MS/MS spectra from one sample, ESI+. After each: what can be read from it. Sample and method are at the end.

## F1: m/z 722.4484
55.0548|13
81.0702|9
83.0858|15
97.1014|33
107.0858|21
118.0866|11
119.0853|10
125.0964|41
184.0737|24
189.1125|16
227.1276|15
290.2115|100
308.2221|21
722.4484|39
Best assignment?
Ranked ion formulas (unconfirmed): C39H64NO11+ (score 0.56, explains 100%). If C39H64NO11+: fragments: 308.2221 C18H30NO3+, 290.2115 C18H28NO2+, 227.1276 C12H19O4+, 189.1125 C9H17O4+, 119.0853 C9H11+, 107.0858 C8H11+, 97.1014 C7H13+, 83.0858 C6H11+, 81.0702 C6H9+, 55.0548 C4H7+. Elutes at 4.8 min.

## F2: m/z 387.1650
87.0444|2 [C4H7O2+]
89.0603|2 [C4H9O2+]
115.0391|2 [C5H7O3+]
133.0499|2 [C5H9O4+]
138.8651|2
140.0681|4
167.0708|2 [C9H11O3+]
190.9507|2
203.0525|14 [C6H12NaO6+]
207.0992|12 [C10H16NaO3+]
229.0382|9
363.7966|2
387.1628|100 [C16H28NaO9+ precursor]
What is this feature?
Likely formula C16H28O9 ([M+Na]+, ion C16H28NaO9+). Elutes at 1.3 min.

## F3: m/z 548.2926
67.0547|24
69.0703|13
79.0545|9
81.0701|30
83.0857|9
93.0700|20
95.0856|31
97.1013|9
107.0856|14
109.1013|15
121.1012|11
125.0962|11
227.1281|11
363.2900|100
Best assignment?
Fragments with one fitting formula: 109.1013 C8H13+, 107.0856 C8H11+, 97.1013 C7H13+, 95.0856 C7H11+, 93.0700 C7H9+, 83.0857 C6H11+, 81.0701 C6H9+, 79.0545 C6H7+, 69.0703 C5H9+, 67.0547 C5H7+. Elutes at 5.0 min.

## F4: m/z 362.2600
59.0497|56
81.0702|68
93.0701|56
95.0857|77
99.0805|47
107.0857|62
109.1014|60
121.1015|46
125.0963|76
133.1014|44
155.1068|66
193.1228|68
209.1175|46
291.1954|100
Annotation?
Fragments with one fitting formula: 109.1014 C8H13+, 107.0857 C8H11+, 95.0857 C7H11+, 93.0701 C7H9+, 81.0702 C6H9+, 59.0497 C3H7O+. Elutes at 4.1 min.

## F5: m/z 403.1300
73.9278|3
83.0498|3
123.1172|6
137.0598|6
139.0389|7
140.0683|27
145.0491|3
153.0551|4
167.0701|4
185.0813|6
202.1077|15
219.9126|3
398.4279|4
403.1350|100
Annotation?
Fragments with one fitting formula: 153.0551 C8H9O3+, 123.1172 C9H15+, 83.0498 C5H7O+. Ranked ion formulas (unconfirmed): C18H24N2NaO5S+ (score 0.11, explains 80%). Elutes at 1.6 min.

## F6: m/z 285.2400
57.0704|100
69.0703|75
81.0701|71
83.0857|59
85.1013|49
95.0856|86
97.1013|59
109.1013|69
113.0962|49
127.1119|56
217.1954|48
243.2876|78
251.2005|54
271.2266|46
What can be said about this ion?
Fragments with one fitting formula: 85.1013 C6H13+, 83.0857 C6H11+, 81.0701 C6H9+, 69.0703 C5H9+, 57.0704 C4H9+. Elutes at 5.1 min.

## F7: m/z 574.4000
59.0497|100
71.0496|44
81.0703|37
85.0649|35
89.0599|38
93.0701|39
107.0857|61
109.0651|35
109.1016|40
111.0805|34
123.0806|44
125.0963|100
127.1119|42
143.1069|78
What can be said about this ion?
Fragments with one fitting formula: 143.1069 C8H15O2+, 127.1119 C8H15O+, 109.1016 C8H13+, 109.0651 C7H9O+, 107.0857 C8H11+, 93.0701 C7H9+, 89.0599 C4H9O2+, 81.0703 C6H9+, 71.0496 C4H7O+, 59.0497 C3H7O+. Possible markers: 89.0599 (polyethylene glycol unit). Elutes at 4.3 min.

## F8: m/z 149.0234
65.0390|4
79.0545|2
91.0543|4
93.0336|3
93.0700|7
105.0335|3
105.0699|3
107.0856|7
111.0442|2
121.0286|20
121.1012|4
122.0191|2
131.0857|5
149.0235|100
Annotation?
Composition C8H5O3+; not identified further. Elutes at 3.0 min.

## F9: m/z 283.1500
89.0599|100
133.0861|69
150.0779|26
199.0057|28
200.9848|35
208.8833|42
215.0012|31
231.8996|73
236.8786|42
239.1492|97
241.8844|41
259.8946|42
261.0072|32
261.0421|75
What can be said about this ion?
Fragments with one fitting formula: 89.0599 C4H9O2+. Possible markers: 89.0599 (polyethylene glycol unit). Elutes at 0.5 min.

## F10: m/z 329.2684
67.0546|58 [C5H7+]
71.0859|53 [C5H11+]
81.0701|100 [C6H9+]
85.1013|48 [C6H13+]
95.0856|100 [C7H11+]
99.0805|46 [C6H11O+]
109.1013|43 [C8H13+]
113.0961|52 [C7H13O+]
121.1012|23
123.1168|24 [C9H15+]
133.1012|30
147.1169|31 [C11H15+]
149.1327|26 [C11H17+]
279.2316|59 [C18H31O2+]
Annotation?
A weak lead: FA 18:1;O2 methyl ester, C19H36O4, [M+H]+. Elutes at 5.2 min.

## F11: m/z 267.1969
81.0702|38 [C6H9+]
85.0650|89 [C5H9O+]
95.0857|42 [C7H11+]
99.0442|40 [C5H7O2+]
111.0805|49 [C7H11O+]
121.1014|41
123.0806|36
127.1119|100 [C8H15O+]
139.1120|61 [C9H15O+]
155.1069|77 [C9H15O2+]
163.1121|38 [C11H15O+]
181.1226|39 [C11H17O2+]
209.1174|49 [C12H17O3+]
249.1478|44
What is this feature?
Likely formula C16H26O3 ([M+H]+, ion C16H27O3+). Elutes at 3.5 min.

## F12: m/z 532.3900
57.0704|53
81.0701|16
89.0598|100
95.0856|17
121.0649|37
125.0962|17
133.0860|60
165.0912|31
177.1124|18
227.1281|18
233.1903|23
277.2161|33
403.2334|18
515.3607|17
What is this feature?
Fragments with one fitting formula: 95.0856 C7H11+, 89.0598 C4H9O2+, 81.0701 C6H9+, 57.0704 C4H9+. Possible markers: 89.0598 (polyethylene glycol unit). Elutes at 5.2 min.

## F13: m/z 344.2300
87.0443|87 [C4H7O2+]
89.0599|100 [C4H9O2+]
123.0441|12 [C7H7O2+]
133.0858|71
137.0596|13 [C8H9O2+]
175.0967|24 [C8H15O4+]
175.1194|38
181.0495|77
182.0276|15
193.0498|14
241.0756|14
283.1751|32 [C12H27O7+]
287.0443|28
327.0395|14
Which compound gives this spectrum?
[M+NH4]+ of C14H30O8; best candidate, uncertain: heptaethylene glycol, OCCOCCOCCOCCOCCOCCOCCO. A better scan would help confirm this. Elutes at 1.3 min.
Ranked candidates for C14H30O8 [M+NH4]+: heptaethylene glycol, OCCOCCOCCOCCOCCOCCOCCO: 60%; not listed: 40%

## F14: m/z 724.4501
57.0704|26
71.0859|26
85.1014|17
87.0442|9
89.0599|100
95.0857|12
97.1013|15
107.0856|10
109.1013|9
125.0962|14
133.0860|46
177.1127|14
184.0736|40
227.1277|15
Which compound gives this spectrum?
Fragments with one fitting formula: 109.1013 C8H13+, 107.0856 C8H11+, 97.1013 C7H13+, 95.0857 C7H11+, 89.0599 C4H9O2+, 87.0442 C4H7O2+, 85.1014 C6H13+, 71.0859 C5H11+, 57.0704 C4H9+. Possible markers: 89.0599 (polyethylene glycol unit). Elutes at 5.3 min.

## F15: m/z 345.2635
57.0704|42 [C4H9+]
69.0703|58 [C5H9+]
81.0701|58 [C6H9+]
83.0858|40 [C6H11+]
85.1014|74 [C6H13+]
95.0857|89 [C7H11+]
97.1013|53 [C7H13+]
113.0962|100 [C7H13O+]
121.1013|76
139.1119|58 [C9H15O+]
147.1169|39 [C11H15+]
165.1277|42 [C11H17O+]
277.2160|88 [C18H29O2+]
309.2422|55 [C19H33O3+]
Which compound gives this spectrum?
A weak lead: FA 18:1;O3 methyl ester, C19H36O5, [M+H]+. Elutes at 5.1 min.

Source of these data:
Sample origin: Homo sapiens
Mass spectrometer: Q Exactive
Preparation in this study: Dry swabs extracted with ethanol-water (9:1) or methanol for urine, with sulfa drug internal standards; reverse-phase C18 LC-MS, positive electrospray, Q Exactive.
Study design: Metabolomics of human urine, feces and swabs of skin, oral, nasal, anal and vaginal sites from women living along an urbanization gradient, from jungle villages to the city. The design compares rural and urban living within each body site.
Extract: ethanol-water (9:1)
Material: oral cavity
Clinical group: healthy
Method: C18 positive ESI, Q Exactive
Dataset: Amerindians UrbanizationGradient
